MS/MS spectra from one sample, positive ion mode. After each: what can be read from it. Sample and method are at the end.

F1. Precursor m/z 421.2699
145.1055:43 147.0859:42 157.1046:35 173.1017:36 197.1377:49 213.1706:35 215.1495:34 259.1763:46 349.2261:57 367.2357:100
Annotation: Mass differences fit 3 H2O to 367.2357. Eluted at 4.3 min.

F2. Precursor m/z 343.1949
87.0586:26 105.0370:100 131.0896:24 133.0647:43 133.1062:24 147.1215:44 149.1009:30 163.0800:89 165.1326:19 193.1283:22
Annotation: Ranked ion formulas (unconfirmed): C18H31O4S+ (68% of fragment height). Eluted at 4.4 min.

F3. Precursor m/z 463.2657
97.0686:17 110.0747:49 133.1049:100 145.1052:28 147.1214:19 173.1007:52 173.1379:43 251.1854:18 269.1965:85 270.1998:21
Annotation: Ranked ion formulas (unconfirmed): C25H39N2O4S+ (92% of fragment height). Eluted at 4.4 min.

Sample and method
Organism or sample type: Homo sapiens
Acquired on: maXis
Preparation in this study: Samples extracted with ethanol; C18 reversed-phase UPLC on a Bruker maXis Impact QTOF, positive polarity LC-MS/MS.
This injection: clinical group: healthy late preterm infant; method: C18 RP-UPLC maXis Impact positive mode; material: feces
